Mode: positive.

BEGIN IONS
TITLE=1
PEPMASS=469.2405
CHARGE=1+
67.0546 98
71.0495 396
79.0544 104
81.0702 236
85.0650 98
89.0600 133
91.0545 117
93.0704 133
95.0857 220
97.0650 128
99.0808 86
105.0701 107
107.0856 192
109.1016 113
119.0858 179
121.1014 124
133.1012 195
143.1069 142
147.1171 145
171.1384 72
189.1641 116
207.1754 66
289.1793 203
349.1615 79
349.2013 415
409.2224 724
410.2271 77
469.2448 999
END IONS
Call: Low-mass fragments fit 171.1384 C10H19O2+, 147.1171 C11H15+, 143.1069 C8H15O2+, 121.1014 C9H13+, 119.0858 C9H11+, 109.1016 C8H13+, 107.0856 C8H11+, 105.0701 C8H9+, 99.0808 C6H11O+, 97.0650 C6H9O+, 95.0857 C7H11+, 93.0704 C7H9+, 91.0545 C7H7+, 89.0600 C4H9O2+, 85.0650 C5H9O+, 81.0702 C6H9+, 79.0544 C6H7+, 71.0495 C4H7O+, 67.0546 C5H7+. Formula candidates: C22H38NaO9+ (score 0.21, explains 95%). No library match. Observed at 300 s.

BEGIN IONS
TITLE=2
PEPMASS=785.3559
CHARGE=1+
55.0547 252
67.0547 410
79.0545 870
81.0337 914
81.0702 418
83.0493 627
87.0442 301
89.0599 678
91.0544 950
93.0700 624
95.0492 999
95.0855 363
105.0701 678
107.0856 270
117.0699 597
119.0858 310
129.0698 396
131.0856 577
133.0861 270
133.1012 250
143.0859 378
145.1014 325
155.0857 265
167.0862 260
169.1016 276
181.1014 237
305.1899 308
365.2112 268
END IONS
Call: Low-mass fragments fit 169.1016 C13H13+, 167.0862 C13H11+, 155.0857 C12H11+, 145.1014 C11H13+, 143.0859 C11H11+, 131.0856 C10H11+, 129.0698 C10H9+, 119.0858 C9H11+, 117.0699 C9H9+, 107.0856 C8H11+, 105.0701 C8H9+, 95.0855 C7H11+, 95.0492 C6H7O+, 93.0700 C7H9+, 91.0544 C7H7+, 89.0599 C4H9O2+, 87.0442 C4H7O2+, 83.0493 C5H7O+, 81.0702 C6H9+, 81.0337 C5H5O+, 79.0545 C6H7+, 67.0547 C5H7+, 55.0547 C4H7+. No confident formula. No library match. Observed at 333 s.

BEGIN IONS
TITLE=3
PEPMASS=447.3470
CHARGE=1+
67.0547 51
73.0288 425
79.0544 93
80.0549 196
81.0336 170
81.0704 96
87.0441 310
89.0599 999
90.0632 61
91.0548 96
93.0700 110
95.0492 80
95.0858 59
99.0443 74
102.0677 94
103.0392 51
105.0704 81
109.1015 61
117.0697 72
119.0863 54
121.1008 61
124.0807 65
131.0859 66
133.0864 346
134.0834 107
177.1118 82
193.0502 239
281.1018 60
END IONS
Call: Low-mass fragments fit 131.0859 C10H11+, 121.1008 C9H13+, 119.0863 C9H11+, 117.0697 C9H9+, 109.1015 C8H13+, 105.0704 C8H9+, 103.0392 C4H7O3+, 99.0443 C5H7O2+, 95.0858 C7H11+, 95.0492 C6H7O+, 93.0700 C7H9+, 91.0548 C7H7+, 89.0599 C4H9O2+, 87.0441 C4H7O2+, 81.0704 C6H9+, 81.0336 C5H5O+, 79.0544 C6H7+, 73.0288 C3H5O2+, 67.0547 C5H7+. No confident formula. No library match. Observed at 269 s.

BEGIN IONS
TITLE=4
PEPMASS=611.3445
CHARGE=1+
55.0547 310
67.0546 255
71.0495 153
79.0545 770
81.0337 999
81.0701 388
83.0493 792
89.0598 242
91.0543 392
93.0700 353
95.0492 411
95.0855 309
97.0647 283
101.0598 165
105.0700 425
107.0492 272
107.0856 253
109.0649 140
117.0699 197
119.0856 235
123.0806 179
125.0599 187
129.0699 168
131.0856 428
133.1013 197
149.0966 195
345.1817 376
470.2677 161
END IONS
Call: C33H47N4O7+; most likely C33H46N4O7 as [M+H]+. No structure assigned. A better scan would help confirm this. Observed at 210 s.
Candidates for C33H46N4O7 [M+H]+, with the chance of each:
CCC1C(C=C2NC(Cc3[nH]c(CC4NC(=O)C(C(C)O)=C4C)c(C)c3CCC(=O)O)=C(CCC(=O)O)C2C)NC(=O)C1C: 0.07
CCC1C(CC2=NC(Cc3[nH]c(CC4NC(=O)C(CCO)=C4C)c(C)c3CCC(=O)O)C(CCC(=O)O)=C2C)NC(=O)C1C (in silico): 0.05
CCC1=C(C)C(Cc2[nH]c(Cc3[nH]c(CC4NC(=O)C(C)C4CCO)c(C)c3CCC(=O)O)c(CCC(=O)O)c2C)NC1=O (in silico): 0.03
not listed: 0.85
Peak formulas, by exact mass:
m/z 470.2677 C28H38O6+•
m/z 345.1817 C19H25N2O4+
m/z 149.0966 C10H13O+
m/z 131.0856 C10H11+
m/z 129.0699 C10H9+
m/z 125.0599 C7H9O2+
m/z 123.0806 C8H11O+
m/z 119.0856 C9H11+
m/z 117.0699 C9H9+
m/z 109.0649 C7H9O+
m/z 107.0856 C8H11+
m/z 107.0492 C7H7O+
m/z 105.0700 C8H9+
m/z 101.0598 C5H9O2+
m/z 97.0647 C6H9O+
m/z 95.0855 C7H11+
m/z 95.0492 C6H7O+
m/z 93.0700 C7H9+
m/z 91.0543 C7H7+
m/z 83.0493 C5H7O+
m/z 81.0701 C6H9+
m/z 81.0337 C5H5O+
m/z 79.0545 C6H7+
m/z 71.0495 C4H7O+
m/z 67.0546 C5H7+
m/z 55.0547 C4H7+

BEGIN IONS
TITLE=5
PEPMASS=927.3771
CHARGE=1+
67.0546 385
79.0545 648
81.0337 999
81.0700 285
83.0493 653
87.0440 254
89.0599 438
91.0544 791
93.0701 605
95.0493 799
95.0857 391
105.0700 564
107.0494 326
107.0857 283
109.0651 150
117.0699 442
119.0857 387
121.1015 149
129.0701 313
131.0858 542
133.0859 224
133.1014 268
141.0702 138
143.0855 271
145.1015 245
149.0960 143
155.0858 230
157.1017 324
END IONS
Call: Low-mass fragments fit 157.1017 C12H13+, 155.0858 C12H11+, 149.0960 C10H13O+, 145.1015 C11H13+, 143.0855 C11H11+, 141.0702 C11H9+, 131.0858 C10H11+, 129.0701 C10H9+, 121.1015 C9H13+, 119.0857 C9H11+, 117.0699 C9H9+, 109.0651 C7H9O+, 107.0857 C8H11+, 107.0494 C7H7O+, 105.0700 C8H9+, 95.0857 C7H11+, 95.0493 C6H7O+, 93.0701 C7H9+, 91.0544 C7H7+, 89.0599 C4H9O2+, 87.0440 C4H7O2+, 83.0493 C5H7O+, 81.0700 C6H9+, 81.0337 C5H5O+, 79.0545 C6H7+, 67.0546 C5H7+. No confident formula. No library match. Observed at 335 s.

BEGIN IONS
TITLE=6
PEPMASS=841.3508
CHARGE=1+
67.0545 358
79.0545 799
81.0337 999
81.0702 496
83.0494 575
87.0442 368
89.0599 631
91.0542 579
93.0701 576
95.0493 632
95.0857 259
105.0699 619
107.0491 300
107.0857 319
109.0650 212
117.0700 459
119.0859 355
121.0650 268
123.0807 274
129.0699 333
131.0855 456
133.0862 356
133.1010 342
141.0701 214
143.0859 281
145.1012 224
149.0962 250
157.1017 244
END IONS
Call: Low-mass fragments fit 157.1017 C12H13+, 149.0962 C10H13O+, 145.1012 C11H13+, 143.0859 C11H11+, 141.0701 C11H9+, 131.0855 C10H11+, 129.0699 C10H9+, 123.0807 C8H11O+, 121.0650 C8H9O+, 119.0859 C9H11+, 117.0700 C9H9+, 109.0650 C7H9O+, 107.0857 C8H11+, 107.0491 C7H7O+, 105.0699 C8H9+, 95.0857 C7H11+, 95.0493 C6H7O+, 93.0701 C7H9+, 91.0542 C7H7+, 89.0599 C4H9O2+, 87.0442 C4H7O2+, 83.0494 C5H7O+, 81.0702 C6H9+, 81.0337 C5H5O+, 79.0545 C6H7+, 67.0545 C5H7+. No confident formula. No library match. Observed at 328 s.

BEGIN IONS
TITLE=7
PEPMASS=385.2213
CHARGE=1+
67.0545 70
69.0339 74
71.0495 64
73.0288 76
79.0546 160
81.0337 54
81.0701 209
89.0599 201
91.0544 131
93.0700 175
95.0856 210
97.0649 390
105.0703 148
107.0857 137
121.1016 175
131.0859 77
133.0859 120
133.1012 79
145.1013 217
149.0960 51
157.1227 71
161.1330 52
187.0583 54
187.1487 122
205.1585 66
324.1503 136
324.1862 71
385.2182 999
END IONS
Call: Mass differences fit C6H12O6 to 205.1585. Formula candidates: C20H33O7+ (score 0.75, explains 92%). Under C20H33O7+: assigned ions: 205.1585 C14H21O+, 187.1487 C14H19+, 161.1330 C12H17+, 157.1227 C9H17O2+, 149.0960 C10H13O+, 145.1013 C11H13+, 131.0859 C10H11+, 121.1016 C9H13+, 107.0857 C8H11+, 105.0703 C8H9+, 97.0649 C6H9O+, 95.0856 C7H11+, 93.0700 C7H9+, 91.0544 C7H7+, 89.0599 C4H9O2+, 81.0701 C6H9+, 81.0337 C5H5O+, 79.0546 C6H7+, 73.0288 C3H5O2+, 71.0495 C4H7O+, 69.0339 C4H5O+, 67.0545 C5H7+. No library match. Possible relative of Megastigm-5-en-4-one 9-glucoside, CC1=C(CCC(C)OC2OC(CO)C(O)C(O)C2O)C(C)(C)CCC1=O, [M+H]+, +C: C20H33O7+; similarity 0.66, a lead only. Observed at 300 s.

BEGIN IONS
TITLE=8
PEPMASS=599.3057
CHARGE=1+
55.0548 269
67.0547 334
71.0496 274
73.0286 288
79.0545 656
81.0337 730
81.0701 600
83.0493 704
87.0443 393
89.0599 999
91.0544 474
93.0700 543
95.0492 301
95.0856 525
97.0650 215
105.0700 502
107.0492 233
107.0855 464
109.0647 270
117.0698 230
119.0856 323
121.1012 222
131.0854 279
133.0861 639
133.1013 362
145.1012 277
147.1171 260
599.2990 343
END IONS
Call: Formula candidates: C30H47O12+ (score 0.84, explains 100%). If right, neutral C30H46O12, [M+H]+. Under C30H47O12+: assigned ions: 147.1171 C11H15+, 145.1012 C11H13+, 131.0854 C10H11+, 121.1012 C9H13+, 119.0856 C9H11+, 117.0698 C9H9+, 109.0647 C7H9O+, 107.0855 C8H11+, 107.0492 C7H7O+, 105.0700 C8H9+, 97.0650 C6H9O+, 95.0856 C7H11+, 95.0492 C6H7O+, 93.0700 C7H9+, 91.0544 C7H7+, 89.0599 C4H9O2+, 87.0443 C4H7O2+, 83.0493 C5H7O+, 81.0701 C6H9+, 81.0337 C5H5O+, 79.0545 C6H7+, 73.0286 C3H5O2+, 71.0496 C4H7O+, 67.0547 C5H7+, 55.0548 C4H7+. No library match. Observed at 301 s.

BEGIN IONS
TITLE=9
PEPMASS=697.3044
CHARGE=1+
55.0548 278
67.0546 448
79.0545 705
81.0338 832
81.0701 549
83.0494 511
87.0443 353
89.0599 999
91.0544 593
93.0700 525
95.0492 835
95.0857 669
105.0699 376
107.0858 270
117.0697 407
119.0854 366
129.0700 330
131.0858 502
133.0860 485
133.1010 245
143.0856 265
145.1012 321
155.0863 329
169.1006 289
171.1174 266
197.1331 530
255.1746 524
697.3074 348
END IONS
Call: Low-mass fragments fit 171.1174 C13H15+, 155.0863 C12H11+, 145.1012 C11H13+, 143.0856 C11H11+, 131.0858 C10H11+, 129.0700 C10H9+, 119.0854 C9H11+, 117.0697 C9H9+, 107.0858 C8H11+, 105.0699 C8H9+, 95.0857 C7H11+, 95.0492 C6H7O+, 93.0700 C7H9+, 91.0544 C7H7+, 89.0599 C4H9O2+, 87.0443 C4H7O2+, 83.0494 C5H7O+, 81.0701 C6H9+, 81.0338 C5H5O+, 79.0545 C6H7+, 67.0546 C5H7+, 55.0548 C4H7+. Formula candidates: C34H49O15+ (score 0.26, explains 100%); C27H54O18P+ (score 0.25, explains 100%); C32H50NaO15+ (score 0.14, explains 100%). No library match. Observed at 332 s.

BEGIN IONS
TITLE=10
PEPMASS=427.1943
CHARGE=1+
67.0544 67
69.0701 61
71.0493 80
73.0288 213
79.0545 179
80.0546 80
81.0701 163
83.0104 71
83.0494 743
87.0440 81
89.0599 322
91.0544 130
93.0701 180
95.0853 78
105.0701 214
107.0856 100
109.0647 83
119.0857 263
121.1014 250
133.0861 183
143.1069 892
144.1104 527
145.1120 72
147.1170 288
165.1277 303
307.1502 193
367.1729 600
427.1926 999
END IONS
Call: C19H32NaO9+; most likely C19H32O9 as [M+Na]+. No structure assigned. A better scan would help confirm this. Observed at 264 s.
Peak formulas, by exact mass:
m/z 427.1926 C19H32NaO9+ (precursor)
m/z 367.1729 C17H28NaO7+
m/z 165.1277 C11H17O+
m/z 147.1170 C11H15+
m/z 143.1069 C8H15O2+
m/z 121.1014 C9H13+
m/z 119.0857 C9H11+
m/z 109.0647 C7H9O+
m/z 107.0856 C8H11+
m/z 105.0701 C8H9+
m/z 95.0853 C7H11+
m/z 93.0701 C7H9+
m/z 91.0544 C7H7+
m/z 89.0599 C4H9O2+
m/z 87.0440 C4H7O2+
m/z 83.0494 C5H7O+
m/z 83.0104 C2H4NaO2+
m/z 81.0701 C6H9+
m/z 79.0545 C6H7+
m/z 73.0288 C3H5O2+
m/z 71.0493 C4H7O+
m/z 69.0701 C5H9+
m/z 67.0544 C5H7+

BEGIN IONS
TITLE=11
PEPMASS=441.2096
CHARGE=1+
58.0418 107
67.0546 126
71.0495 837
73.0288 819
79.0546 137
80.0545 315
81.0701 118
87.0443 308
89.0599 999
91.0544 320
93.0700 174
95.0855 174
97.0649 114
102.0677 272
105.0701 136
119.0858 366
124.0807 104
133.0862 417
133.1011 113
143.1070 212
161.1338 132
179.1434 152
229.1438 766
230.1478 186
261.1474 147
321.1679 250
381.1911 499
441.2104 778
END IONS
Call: C20H34NaO9+; most likely C20H34O9 as [M+Na]+. No structure assigned. Observed at 270 s.
Peak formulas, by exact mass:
m/z 441.2104 C20H34NaO9+ (precursor)
m/z 381.1911 C20H29O7+
m/z 321.1679 C16H26NaO5+
m/z 261.1474 C14H22NaO3+
m/z 229.1438 C12H21O4+
m/z 179.1434 C12H19O+
m/z 143.1070 C8H15O2+
m/z 119.0858 C9H11+
m/z 105.0701 C8H9+
m/z 97.0649 C6H9O+
m/z 95.0855 C7H11+
m/z 93.0700 C7H9+
m/z 91.0544 C7H7+
m/z 89.0599 C4H9O2+
m/z 87.0443 C4H7O2+
m/z 81.0701 C6H9+
m/z 79.0546 C6H7+
m/z 73.0288 C3H5O2+
m/z 71.0495 C4H7O+
m/z 67.0546 C5H7+

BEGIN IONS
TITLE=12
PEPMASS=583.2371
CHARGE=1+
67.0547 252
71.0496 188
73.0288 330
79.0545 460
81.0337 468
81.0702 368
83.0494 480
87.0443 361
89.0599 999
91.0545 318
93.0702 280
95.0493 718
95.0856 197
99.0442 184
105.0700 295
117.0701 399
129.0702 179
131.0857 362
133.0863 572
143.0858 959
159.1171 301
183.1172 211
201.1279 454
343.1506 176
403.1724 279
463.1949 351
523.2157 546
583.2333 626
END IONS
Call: Mass differences fit C2H4O2 to 523.2157. Low-mass fragments fit 159.1171 C12H15+, 143.0858 C11H11+, 131.0857 C10H11+, 129.0702 C10H9+, 117.0701 C9H9+, 105.0700 C8H9+, 99.0442 C5H7O2+, 95.0856 C7H11+, 95.0493 C6H7O+, 93.0702 C7H9+, 91.0545 C7H7+, 89.0599 C4H9O2+, 87.0443 C4H7O2+, 83.0494 C5H7O+, 81.0702 C6H9+, 81.0337 C5H5O+, 79.0545 C6H7+, 73.0288 C3H5O2+, 71.0496 C4H7O+, 67.0547 C5H7+. Formula candidates: C26H40NaO13+ (score 0.16, explains 100%); C32H39O8S+ (score 0.08, explains 100%). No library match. Observed at 285 s.

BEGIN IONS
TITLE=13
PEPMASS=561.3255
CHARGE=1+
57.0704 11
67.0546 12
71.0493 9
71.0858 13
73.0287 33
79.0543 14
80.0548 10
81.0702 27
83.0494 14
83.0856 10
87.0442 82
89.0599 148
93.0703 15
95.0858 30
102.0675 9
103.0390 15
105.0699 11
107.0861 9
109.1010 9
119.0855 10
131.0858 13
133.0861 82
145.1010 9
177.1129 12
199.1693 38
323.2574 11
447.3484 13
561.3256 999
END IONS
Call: C26H50NaO11+; most likely C26H50O11 as [M+Na]+. No structure assigned. This ion alone may not settle the call. Observed at 352 s.
Peak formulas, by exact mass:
m/z 561.3256 C26H50NaO11+ (precursor)
m/z 323.2574 C20H35O3+
m/z 199.1693 C12H23O2+
m/z 145.1010 C11H13+
m/z 131.0858 C10H11+
m/z 119.0855 C9H11+
m/z 109.1010 C8H13+
m/z 107.0861 C8H11+
m/z 105.0699 C8H9+
m/z 103.0390 C4H7O3+
m/z 95.0858 C7H11+
m/z 93.0703 C7H9+
m/z 89.0599 C4H9O2+
m/z 87.0442 C4H7O2+
m/z 83.0856 C6H11+
m/z 83.0494 C5H7O+
m/z 81.0702 C6H9+
m/z 79.0543 C6H7+
m/z 73.0287 C3H5O2+
m/z 71.0858 C5H11+
m/z 71.0493 C4H7O+
m/z 67.0546 C5H7+
m/z 57.0704 C4H9+

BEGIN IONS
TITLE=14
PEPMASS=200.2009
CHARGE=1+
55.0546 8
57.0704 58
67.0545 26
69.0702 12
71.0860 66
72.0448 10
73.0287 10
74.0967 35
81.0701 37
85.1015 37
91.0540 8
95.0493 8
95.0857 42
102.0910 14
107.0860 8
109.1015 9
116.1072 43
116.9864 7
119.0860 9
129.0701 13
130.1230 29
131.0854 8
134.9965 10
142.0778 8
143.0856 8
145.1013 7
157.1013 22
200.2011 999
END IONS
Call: C12H26NO+; most likely C12H25NO as [M+H]+. No structure assigned. Observed at 341 s.
Peak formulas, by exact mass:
m/z 200.2011 C12H26NO+ (precursor)
m/z 130.1230 C7H16NO+
m/z 116.1072 C6H14NO+
m/z 109.1015 C8H13+
m/z 107.0860 C8H11+
m/z 102.0910 C5H12NO+
m/z 95.0857 C7H11+
m/z 85.1015 C6H13+
m/z 81.0701 C6H9+
m/z 74.0967 C4H12N+
m/z 72.0448 C3H6NO+
m/z 71.0860 C5H11+
m/z 69.0702 C5H9+
m/z 67.0545 C5H7+
m/z 57.0704 C4H9+
m/z 55.0546 C4H7+

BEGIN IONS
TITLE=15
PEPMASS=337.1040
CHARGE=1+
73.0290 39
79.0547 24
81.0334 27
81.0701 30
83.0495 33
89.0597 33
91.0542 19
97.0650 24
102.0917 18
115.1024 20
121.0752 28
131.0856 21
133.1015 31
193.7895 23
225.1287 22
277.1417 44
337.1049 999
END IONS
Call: Tentative composition C18H18NaO5+. A better scan would help confirm this. Observed at 279 s.
Peak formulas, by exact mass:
m/z 337.1049 C18H18NaO5+ (precursor)
m/z 225.1287 C16H17O+
m/z 131.0856 C10H11+
m/z 97.0650 C6H9O+
m/z 91.0542 C7H7+
m/z 83.0495 C5H7O+
m/z 81.0701 C6H9+
m/z 81.0334 C5H5O+
m/z 79.0547 C6H7+
m/z 73.0290 C3H5O2+

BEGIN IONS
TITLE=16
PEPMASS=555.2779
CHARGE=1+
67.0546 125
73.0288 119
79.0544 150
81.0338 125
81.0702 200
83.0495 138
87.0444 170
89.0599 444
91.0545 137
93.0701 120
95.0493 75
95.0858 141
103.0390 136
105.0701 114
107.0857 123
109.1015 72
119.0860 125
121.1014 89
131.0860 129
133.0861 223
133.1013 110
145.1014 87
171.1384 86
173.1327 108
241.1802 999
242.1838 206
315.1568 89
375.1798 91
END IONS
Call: Low-mass fragments fit 173.1327 C13H17+, 171.1384 C10H19O2+, 145.1014 C11H13+, 131.0860 C10H11+, 121.1014 C9H13+, 119.0860 C9H11+, 109.1015 C8H13+, 107.0857 C8H11+, 105.0701 C8H9+, 103.0390 C4H7O3+, 95.0858 C7H11+, 95.0493 C6H7O+, 93.0701 C7H9+, 91.0545 C7H7+, 89.0599 C4H9O2+, 87.0444 C4H7O2+, 83.0495 C5H7O+, 81.0702 C6H9+, 81.0338 C5H5O+, 79.0544 C6H7+, 73.0288 C3H5O2+, 67.0546 C5H7+. Formula candidates: C26H44NaO11+ (score 0.23, explains 95%); C28H43O11+ (score 0.14, explains 95%). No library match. Observed at 307 s.

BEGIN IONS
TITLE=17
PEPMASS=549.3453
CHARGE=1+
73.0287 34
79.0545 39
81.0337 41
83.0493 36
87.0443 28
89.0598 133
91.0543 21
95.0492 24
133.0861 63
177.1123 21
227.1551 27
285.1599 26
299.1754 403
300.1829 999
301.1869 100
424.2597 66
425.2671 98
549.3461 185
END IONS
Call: Low-mass fragments fit 89.0598 C4H9O2+. No confident formula. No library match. Observed at 257 s.

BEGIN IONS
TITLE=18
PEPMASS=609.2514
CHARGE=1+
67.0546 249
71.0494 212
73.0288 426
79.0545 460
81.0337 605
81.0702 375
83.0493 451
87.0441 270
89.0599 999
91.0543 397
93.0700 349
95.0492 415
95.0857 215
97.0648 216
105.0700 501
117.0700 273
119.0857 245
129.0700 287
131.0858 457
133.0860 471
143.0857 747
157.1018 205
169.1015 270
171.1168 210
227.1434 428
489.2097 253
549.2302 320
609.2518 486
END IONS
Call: C28H42NaO13+; most likely C28H42O13 as [M+Na]+. No structure assigned. Observed at 299 s.
Peak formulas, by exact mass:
m/z 609.2518 C28H42NaO13+ (precursor)
m/z 549.2302 C26H38NaO11+
m/z 489.2097 C24H34NaO9+
m/z 227.1434 C16H19O+
m/z 171.1168 C13H15+
m/z 169.1015 C13H13+
m/z 157.1018 C12H13+
m/z 143.0857 C11H11+
m/z 131.0858 C10H11+
m/z 129.0700 C10H9+
m/z 119.0857 C9H11+
m/z 117.0700 C9H9+
m/z 105.0700 C8H9+
m/z 97.0648 C6H9O+
m/z 95.0857 C7H11+
m/z 95.0492 C6H7O+
m/z 93.0700 C7H9+
m/z 91.0543 C7H7+
m/z 89.0599 C4H9O2+
m/z 87.0441 C4H7O2+
m/z 83.0493 C5H7O+
m/z 81.0702 C6H9+
m/z 81.0337 C5H5O+
m/z 79.0545 C6H7+
m/z 73.0288 C3H5O2+
m/z 71.0494 C4H7O+
m/z 67.0546 C5H7+

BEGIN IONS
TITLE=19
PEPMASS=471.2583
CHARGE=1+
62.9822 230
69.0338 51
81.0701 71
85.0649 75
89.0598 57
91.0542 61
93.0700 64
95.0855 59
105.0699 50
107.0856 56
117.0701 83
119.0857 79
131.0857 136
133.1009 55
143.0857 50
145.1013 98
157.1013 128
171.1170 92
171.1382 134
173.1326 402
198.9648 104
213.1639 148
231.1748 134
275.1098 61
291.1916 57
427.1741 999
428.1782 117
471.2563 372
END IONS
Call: Tentative composition C24H39O9+. Observed at 330 s.

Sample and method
Organism: Homo sapiens
MS platform: Q Exactive
This injection: material: feces; extract: 100% water; method: C18 RP-UHPLC Q Exactive positive; swab type: S1
Study: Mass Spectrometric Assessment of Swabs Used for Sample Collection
